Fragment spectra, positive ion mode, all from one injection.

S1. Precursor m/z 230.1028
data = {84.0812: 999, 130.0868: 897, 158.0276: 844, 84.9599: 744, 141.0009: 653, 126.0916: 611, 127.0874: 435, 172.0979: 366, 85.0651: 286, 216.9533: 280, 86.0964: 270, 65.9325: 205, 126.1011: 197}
Tentative composition C10H16NO5+. Eluted at 4.8 min.

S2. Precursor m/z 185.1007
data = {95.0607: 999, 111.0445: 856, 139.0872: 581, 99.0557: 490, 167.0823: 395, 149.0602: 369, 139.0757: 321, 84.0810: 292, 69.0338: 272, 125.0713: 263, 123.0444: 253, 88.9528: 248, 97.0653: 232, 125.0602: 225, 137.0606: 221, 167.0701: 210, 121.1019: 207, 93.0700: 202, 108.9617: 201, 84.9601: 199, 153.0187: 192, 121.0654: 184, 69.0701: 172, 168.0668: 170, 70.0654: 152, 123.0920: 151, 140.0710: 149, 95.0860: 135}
Tentative composition C9H14NO3+. What was isolated is the M+1 isotope of that ion. Eluted at 5.2 min.

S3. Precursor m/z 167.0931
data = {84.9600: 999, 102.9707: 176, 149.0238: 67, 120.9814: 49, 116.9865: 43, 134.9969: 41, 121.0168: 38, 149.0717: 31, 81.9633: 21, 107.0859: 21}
Tentative composition C7H11N4O+. This ion alone may not settle the call. Some main peaks are unassigned, so the spectrum may be mixed. Eluted at 5.0 min.

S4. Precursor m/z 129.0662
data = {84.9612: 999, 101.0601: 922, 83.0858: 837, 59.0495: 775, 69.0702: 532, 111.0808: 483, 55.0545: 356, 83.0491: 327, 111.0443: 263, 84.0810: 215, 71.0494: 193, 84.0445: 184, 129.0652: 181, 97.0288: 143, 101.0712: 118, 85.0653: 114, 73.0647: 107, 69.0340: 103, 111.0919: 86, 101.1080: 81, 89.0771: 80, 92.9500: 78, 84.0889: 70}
Ion formula C5H9N2O2+; adduct and structure open. Eluted at 4.9 min.

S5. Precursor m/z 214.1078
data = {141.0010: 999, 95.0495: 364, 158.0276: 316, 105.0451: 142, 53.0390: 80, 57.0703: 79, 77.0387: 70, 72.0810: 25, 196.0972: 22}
Tentative composition C10H16NO4+. The call may need more than this one scan. Some main peaks are unassigned, so the spectrum may be mixed. Eluted at 4.8 min.

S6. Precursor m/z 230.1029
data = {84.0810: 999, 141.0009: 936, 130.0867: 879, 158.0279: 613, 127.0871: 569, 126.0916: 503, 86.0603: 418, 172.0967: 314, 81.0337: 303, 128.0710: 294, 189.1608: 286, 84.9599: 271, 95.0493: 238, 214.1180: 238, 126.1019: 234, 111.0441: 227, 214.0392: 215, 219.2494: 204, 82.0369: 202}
Tentative composition C10H16NO5+. Eluted at 5.3 min.

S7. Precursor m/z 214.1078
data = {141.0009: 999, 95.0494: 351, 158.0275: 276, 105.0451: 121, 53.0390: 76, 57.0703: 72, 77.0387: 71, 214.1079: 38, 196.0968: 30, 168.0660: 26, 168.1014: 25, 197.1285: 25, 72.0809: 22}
Tentative composition C10H16NO4+. The call may need more than this one scan. Some main peaks are unassigned, so the spectrum may be mixed. Eluted at 5.3 min.

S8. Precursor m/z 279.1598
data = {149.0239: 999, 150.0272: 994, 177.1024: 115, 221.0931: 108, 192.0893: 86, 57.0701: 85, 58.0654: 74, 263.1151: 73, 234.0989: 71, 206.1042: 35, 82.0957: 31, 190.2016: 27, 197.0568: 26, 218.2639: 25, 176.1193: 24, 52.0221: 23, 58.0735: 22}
[M+H]+ of C16H22O4; a weak lead is Dibutyl phthalate, CCCCOC(=O)c1ccccc1C(=O)OCCCC or something close to it. Some main peaks are unassigned, so the spectrum may be mixed. Eluted at 5.2 min.

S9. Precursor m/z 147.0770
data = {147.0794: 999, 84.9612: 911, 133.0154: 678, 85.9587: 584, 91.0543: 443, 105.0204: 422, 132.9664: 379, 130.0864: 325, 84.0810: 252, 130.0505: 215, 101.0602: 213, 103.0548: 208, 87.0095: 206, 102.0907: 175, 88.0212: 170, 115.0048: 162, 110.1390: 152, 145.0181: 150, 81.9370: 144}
Tentative composition C5H11N2O3+. Eluted at 4.8 min.

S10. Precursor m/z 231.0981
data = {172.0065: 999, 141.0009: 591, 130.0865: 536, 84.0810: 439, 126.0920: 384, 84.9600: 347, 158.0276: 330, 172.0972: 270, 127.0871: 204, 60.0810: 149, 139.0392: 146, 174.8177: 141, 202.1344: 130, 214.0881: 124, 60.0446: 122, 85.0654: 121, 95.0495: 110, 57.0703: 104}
Ion formula C9H15N2O5+; adduct and structure open. This scan alone may not settle the call. Eluted at 5.1 min.

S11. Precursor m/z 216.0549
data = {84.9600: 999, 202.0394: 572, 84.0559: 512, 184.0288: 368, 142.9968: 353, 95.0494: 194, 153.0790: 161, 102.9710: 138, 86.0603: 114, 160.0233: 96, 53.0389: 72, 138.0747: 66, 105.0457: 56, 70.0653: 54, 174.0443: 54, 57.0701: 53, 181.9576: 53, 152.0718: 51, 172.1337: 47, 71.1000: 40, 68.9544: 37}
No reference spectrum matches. No confident formula. Precursor loses CH4O to 184.0288. Fragments with one fitting formula: 95.0494 C6H7O+, 86.0603 C4H8NO+, 84.0559 C3H6N3+, 70.0653 C4H8N+, 53.0389 C4H5+. Eluted at 4.8 min.

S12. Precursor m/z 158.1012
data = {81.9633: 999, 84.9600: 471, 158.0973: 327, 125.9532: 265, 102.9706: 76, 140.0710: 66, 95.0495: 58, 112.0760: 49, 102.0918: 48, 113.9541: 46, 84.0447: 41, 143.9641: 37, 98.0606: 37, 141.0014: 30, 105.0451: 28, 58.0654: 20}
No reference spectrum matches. No confident formula. Eluted at 5.0 min.

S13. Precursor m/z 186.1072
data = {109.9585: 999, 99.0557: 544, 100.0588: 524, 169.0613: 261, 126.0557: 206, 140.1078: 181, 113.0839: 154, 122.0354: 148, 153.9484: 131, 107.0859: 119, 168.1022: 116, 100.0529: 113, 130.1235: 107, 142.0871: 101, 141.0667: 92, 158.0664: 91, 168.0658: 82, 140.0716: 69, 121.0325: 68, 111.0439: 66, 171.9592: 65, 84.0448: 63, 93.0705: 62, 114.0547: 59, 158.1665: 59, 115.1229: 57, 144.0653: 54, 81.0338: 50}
Tentative composition C7H13N4O2+. What was isolated is the M+1 isotope of that ion. Eluted at 4.8 min.

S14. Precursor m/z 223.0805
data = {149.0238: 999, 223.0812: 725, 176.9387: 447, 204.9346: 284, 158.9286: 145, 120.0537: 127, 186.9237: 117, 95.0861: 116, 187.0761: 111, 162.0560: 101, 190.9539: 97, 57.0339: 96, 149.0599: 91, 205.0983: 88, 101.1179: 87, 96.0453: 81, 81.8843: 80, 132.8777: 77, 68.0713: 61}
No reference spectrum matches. No confident formula. Fragments with one fitting formula: 95.0861 C7H11+, 57.0339 C3H5O+. Eluted at 5.1 min.

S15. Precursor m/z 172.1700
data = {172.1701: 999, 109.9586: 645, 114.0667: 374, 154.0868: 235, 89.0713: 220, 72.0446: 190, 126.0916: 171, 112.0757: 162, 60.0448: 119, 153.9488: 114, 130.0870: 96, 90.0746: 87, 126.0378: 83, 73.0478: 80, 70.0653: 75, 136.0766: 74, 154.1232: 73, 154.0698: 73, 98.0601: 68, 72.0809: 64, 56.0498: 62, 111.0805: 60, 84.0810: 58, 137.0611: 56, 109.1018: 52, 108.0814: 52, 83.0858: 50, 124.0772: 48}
Tentative composition C10H22NO+. This scan alone may not settle the call. Eluted at 5.3 min.

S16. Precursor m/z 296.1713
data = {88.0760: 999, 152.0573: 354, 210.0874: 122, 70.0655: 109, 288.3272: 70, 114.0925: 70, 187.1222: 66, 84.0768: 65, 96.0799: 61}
Likely formula C12H25NO7 ([M+H]+, ion C12H26NO7+). Class: Carboxylic acids and derivatives. Eluted at 5.3 min.

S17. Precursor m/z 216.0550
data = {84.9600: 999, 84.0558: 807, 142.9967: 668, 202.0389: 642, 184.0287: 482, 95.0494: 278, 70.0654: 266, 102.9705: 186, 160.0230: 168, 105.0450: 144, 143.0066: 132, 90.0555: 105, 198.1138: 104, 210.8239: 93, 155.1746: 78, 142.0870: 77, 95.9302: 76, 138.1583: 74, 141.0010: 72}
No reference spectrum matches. No confident formula. Precursor loses CH4O to 184.0287. Fragments with one fitting formula: 105.0450 C6H5N2+, 95.0494 C6H7O+, 90.0555 C3H8NO2+, 84.0558 C3H6N3+, 70.0654 C4H8N+. Possible markers: 70.0654 (proline immonium). Eluted at 5.2 min.

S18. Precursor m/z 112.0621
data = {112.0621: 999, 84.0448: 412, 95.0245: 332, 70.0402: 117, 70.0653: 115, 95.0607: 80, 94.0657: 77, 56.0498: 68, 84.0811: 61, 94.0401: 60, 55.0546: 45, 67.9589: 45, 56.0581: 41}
Ion formula C3H6N5+; adduct and structure open. Eluted at 5.1 min.

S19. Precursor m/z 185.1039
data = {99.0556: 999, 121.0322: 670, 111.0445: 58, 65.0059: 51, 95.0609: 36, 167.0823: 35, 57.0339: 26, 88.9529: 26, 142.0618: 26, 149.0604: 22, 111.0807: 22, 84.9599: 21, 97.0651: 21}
Tentative composition C7H13N4O2+. Eluted at 4.8 min.

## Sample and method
Mass spectrometer: Q Exactive
Preparation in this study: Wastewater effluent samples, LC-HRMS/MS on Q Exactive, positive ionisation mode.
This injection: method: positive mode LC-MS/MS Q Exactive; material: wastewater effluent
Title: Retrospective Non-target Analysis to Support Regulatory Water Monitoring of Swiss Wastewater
